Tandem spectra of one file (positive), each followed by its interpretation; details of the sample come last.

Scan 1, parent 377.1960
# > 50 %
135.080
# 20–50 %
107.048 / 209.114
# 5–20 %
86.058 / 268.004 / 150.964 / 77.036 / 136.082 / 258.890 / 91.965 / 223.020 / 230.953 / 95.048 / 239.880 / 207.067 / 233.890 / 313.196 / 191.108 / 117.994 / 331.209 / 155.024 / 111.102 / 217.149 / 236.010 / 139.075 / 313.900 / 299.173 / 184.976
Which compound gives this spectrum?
Fragment formulas: 139.075 C8H11O2+, 135.080 C9H11O+, 95.048 C6H7O+. [M+H]+ of C21H28O6, probably Bisphenol A bis(2,3-dihydroxypropyl) ether, CC(C)(c1ccc(OCC(O)CO)cc1)c1ccc(OCC(O)CO)cc1. Some main peaks are unassigned, so the spectrum may be mixed. Eluted at 4.6 min.

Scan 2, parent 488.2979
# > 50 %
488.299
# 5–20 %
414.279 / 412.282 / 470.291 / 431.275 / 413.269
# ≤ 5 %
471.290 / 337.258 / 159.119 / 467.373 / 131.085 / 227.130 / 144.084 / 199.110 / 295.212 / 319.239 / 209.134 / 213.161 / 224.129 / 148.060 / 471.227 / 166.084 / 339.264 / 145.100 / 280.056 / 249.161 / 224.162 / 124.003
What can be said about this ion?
[M+Na]+ of C26H43NO6; probably glycocholic acid, CC(CCC(=O)NCC(=O)O)C1CCC2C3C(O)CC4CC(O)CCC4(C)C3CC(O)C12C or a near isomer. Class: Steroids and steroid derivatives. Eluted at 5.0 min.
Chance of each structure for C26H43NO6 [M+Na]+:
0.06 glycohyocholic acid, CC(CCC(=O)NCC(=O)O)C1CCC2C3C(O)C(O)C4CC(O)CCC4(C)C3CCC12C
0.04 CC(CCC(=O)NCC(=O)O)C1CCC2C3(O)CCC4CC(O)CCC4(C)C3CC(O)C12C
0.04 glycocholic acid, CC(CCC(=O)NCC(=O)O)C1CCC2C3C(O)CC4CC(O)CCC4(C)C3CC(O)C12C
0.03 CC(CCC(=O)NCC(=O)O)C1CCC2C3CC(O)C4(O)CC(O)CCC4(C)C3CCC12C
0.83 something else

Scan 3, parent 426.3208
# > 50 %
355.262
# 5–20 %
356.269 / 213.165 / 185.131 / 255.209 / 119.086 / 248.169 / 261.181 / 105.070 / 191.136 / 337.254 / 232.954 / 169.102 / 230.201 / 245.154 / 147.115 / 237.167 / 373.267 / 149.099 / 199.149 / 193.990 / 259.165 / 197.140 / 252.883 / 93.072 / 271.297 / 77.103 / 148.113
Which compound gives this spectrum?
Assigned ions: 355.262 C24H35O2+, 337.254 C24H33O+, 199.149 C15H19+, 185.131 C14H17+, 119.086 C9H11+, 105.070 C8H9+. [M+NH4]+ of C24H40O5; probably cholic acid, CC(CCC(=O)O)C1CCC2C3C(O)CC4CC(O)CCC4(C)C3CC(O)C12C or a near isomer. Class: Steroids and steroid derivatives. Eluted at 5.5 min.
Chance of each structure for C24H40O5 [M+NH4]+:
0.24 cholic acid, CC(CCC(=O)O)C1CCC2C3C(O)CC4CC(O)CCC4(C)C3CC(O)C12C
0.13 Muricholic acid, CC(CCC(=O)O)C1CCC2C3C(O)C(O)C4CC(O)CCC4(C)C3CCC12C
0.06 avicholic acid, CC(CCC(=O)O)C1C(O)CC2C3C(O)CC4CC(O)CCC4(C)C3CCC21C
0.05 1beta,3alpha,7alpha-Trihydroxy-5beta-cholan-24-oic Acid, CC(CCC(=O)O)C1CCC2C3C(O)CC4CC(O)CC(O)C4(C)C3CCC12C
0.03 CC(CCC(=O)O)C1CC(O)C2C3CCC4CC(O)CCC4(C)C3C(O)CC12C
0.49 something else

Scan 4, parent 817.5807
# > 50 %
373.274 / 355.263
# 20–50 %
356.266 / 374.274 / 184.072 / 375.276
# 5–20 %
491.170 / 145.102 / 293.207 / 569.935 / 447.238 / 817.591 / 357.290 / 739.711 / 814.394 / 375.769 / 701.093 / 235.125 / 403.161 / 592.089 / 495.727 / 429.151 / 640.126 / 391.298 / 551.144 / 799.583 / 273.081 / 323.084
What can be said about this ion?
Fragments: 373.274 C24H37O3+, 355.263 C24H35O2+, 145.102 C11H13+. Ion formula C48H81O10+; adduct and structure open. Eluted at 5.5 min.

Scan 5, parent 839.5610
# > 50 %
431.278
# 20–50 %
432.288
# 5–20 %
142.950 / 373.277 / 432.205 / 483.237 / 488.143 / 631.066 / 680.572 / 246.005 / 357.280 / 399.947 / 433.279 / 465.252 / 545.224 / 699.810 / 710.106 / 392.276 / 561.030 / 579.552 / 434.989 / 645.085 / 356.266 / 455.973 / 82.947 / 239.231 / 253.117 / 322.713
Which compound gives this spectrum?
Main product ions: 483.237 C26H36NaO7+, 357.280 C24H37O2+. Tentative composition C48H80NaO10+. Eluted at 5.5 min.

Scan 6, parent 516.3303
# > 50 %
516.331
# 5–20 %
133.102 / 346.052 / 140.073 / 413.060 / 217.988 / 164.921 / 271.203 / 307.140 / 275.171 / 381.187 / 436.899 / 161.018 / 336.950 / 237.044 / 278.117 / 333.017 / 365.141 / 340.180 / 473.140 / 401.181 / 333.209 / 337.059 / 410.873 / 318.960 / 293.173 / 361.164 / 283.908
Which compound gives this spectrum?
Ion formula C28H47NNaO6+; adduct and structure open. Another ion of the same compound would help confirm this. Eluted at 5.6 min.

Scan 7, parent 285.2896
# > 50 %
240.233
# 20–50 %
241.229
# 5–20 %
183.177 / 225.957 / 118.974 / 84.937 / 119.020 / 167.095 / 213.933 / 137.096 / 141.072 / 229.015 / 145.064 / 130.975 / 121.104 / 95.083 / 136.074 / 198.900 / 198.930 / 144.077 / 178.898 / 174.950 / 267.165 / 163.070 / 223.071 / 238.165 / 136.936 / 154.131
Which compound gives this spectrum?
Peaks explained: 240.233 C15H30NO+, 137.096 C9H13O+. Ion C17H37N2O+, likely [M+H]+ of C17H36N2O; structure open. Eluted at 5.6 min.
Chance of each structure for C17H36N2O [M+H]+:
0.13 N-[3-(Dimethylamino)propyl]dodecanamide, CCCCCCCCCCCC(=O)NCCCN(C)C
0.05 N-[2-(dimethylamino)ethyl]tridecanamide, CCCCCCCCCCCCC(=O)NCCN(C)C
0.82 something else

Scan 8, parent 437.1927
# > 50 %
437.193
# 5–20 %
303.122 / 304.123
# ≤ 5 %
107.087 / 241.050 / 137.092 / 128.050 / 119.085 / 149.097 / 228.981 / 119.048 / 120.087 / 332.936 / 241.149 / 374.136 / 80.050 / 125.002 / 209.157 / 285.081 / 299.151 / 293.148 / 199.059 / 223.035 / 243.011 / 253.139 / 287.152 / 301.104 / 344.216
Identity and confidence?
Tentative composition C24H30NaO6+. A better scan would help confirm this. Eluted at 6.2 min.

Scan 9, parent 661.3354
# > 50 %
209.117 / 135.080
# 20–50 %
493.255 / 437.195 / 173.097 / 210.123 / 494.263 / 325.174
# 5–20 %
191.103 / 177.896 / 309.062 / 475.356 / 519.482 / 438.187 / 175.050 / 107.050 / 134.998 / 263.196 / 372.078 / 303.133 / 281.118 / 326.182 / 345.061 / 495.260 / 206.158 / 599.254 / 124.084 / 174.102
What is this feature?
Fragments: 493.255 C30H37O6+, 437.195 C26H29O6+, 309.062 C14H13O8+, 209.117 C12H17O3+, 173.097 C12H13O+, 135.080 C9H11O+. Tentative composition C39H49O9+. Eluted at 6.2 min.
Chance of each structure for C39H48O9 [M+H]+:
0.38 CC(C)(c1ccc(OCC(O)CO)cc1)c1ccc(OCC(O)COc2ccc(C(C)(C)c3ccc(OCC(O)CO)cc3)cc2)cc1
0.06 COC(O)COc1ccc(C(C)(C)c2ccc(OCC(O)COc3ccc(C(C)(C)c4ccc(OCC(O)OC)cc4)cc3)cc2)cc1
0.56 something else

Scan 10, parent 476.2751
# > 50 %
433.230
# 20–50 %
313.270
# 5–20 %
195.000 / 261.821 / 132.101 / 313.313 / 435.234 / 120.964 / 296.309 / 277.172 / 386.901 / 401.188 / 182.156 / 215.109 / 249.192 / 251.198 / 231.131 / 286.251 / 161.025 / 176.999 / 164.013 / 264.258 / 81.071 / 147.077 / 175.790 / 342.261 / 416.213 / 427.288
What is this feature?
Fragments: 433.230 C19H39NaO7P+, 251.198 C14H28NaO2+, 132.101 C6H14NO2+, 81.071 C6H9+. Probably LPE 16:0, C21H44NO7P, as [M+Na]+. Eluted at 6.8 min.

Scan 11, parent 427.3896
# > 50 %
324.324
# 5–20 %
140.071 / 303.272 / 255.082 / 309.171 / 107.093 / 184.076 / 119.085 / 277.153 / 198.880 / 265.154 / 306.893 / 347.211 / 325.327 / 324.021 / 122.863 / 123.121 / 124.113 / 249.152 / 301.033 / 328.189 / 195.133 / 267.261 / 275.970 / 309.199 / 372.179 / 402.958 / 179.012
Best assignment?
Tentative composition C25H51N2O3+. Some main peaks are unassigned, so the spectrum may be mixed. Eluted at 6.8 min.

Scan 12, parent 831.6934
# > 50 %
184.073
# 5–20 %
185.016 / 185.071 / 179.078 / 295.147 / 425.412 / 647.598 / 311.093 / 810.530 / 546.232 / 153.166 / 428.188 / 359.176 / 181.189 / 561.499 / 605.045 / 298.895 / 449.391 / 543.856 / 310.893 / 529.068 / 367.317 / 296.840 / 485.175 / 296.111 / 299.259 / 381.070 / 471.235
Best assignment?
Main product ions: 647.598 C42H79O4+, 561.499 C33H70O4P+, 184.073 C5H15NO4P+. A weak lead: SM 42:0;O4, C47H97N2O8P, [M+H-H2O]+. Eluted at 7.1 min.

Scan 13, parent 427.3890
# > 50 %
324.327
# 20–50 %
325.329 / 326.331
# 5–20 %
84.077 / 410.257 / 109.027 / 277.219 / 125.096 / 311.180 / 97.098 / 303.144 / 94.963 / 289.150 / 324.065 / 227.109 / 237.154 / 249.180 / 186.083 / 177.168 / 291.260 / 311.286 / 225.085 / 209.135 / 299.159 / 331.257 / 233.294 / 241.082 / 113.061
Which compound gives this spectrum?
Peaks explained: 324.327 C21H42NO+, 125.096 C8H13O+, 109.027 C6H5O2+. Tentative composition C25H51N2O3+. Eluted at 7.3 min.
Chance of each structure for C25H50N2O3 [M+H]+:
0.31 carboxymethyl-dimethyl-[3-(octadecanoylamino)propyl]azanium, CCCCCCCCCCCCCCCCCC(=O)NCCC[N+](C)(C)CC(=O)[O-]
0.06 CC(C)CCCCCCCCCCCCCCC(=O)NCCC[N+](C)(C)CC(=O)[O-]
0.63 something else

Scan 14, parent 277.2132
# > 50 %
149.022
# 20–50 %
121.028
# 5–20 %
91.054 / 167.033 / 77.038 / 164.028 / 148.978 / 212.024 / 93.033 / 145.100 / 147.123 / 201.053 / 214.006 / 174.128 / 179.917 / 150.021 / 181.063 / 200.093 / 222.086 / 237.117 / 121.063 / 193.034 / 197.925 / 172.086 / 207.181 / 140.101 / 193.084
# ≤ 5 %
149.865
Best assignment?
Fragments with one fitting formula: 77.038 C6H5+. Eluted at 7.7 min.

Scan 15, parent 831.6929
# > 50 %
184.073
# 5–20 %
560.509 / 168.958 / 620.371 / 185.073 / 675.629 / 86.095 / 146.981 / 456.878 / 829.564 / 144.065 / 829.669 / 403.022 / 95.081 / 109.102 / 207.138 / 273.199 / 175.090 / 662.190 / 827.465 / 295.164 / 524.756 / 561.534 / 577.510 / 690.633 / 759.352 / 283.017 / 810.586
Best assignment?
Tentative composition C47H96N2O7P+. Eluted at 7.7 min.

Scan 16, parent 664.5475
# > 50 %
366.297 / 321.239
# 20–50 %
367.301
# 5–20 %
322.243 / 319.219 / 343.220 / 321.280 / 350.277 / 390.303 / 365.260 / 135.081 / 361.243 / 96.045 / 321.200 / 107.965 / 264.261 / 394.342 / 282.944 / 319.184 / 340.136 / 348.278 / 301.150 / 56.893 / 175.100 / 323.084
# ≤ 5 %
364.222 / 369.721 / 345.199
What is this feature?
Tentative composition C40H74NO6+. A better scan would help confirm this. Eluted at 7.8 min.

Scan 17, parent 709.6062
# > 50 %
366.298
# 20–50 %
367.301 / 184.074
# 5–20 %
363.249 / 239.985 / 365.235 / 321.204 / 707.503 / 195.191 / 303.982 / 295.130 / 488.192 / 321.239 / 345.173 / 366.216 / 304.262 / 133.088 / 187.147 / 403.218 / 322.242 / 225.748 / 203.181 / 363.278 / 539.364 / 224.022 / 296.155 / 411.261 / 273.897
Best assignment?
Tentative composition C40H82N2NaO6+. Another ion of the same compound would help confirm this. Eluted at 7.8 min.

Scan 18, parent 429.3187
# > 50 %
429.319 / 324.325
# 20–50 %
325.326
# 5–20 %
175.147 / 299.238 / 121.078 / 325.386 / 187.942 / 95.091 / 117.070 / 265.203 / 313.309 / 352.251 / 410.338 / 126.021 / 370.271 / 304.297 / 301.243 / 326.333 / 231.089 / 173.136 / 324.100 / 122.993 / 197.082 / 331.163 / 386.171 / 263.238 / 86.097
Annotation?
Fragments with one fitting formula: 117.070 C9H9+, 86.097 C5H12N+. Eluted at 7.8 min.

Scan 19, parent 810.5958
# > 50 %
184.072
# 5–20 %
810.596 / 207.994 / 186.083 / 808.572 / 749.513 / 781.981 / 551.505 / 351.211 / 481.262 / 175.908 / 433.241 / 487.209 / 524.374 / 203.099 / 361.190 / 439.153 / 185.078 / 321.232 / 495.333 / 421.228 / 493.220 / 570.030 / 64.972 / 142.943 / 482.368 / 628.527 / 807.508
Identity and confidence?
Assigned ions: 628.527 C40H70NO4+, 551.505 C35H67O4+, 524.374 C26H55NO7P+, 361.190 C21H30O3P+, 351.211 C27H27+, 184.072 C5H15NO4P+. Probably PC 38:4, C46H84NO8P, as [M+H]+. Eluted at 8.0 min.

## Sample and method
MS platform: maXis
Run type: medium control
Title: Bicarbonate and Pseudomonas 3D
MassIVE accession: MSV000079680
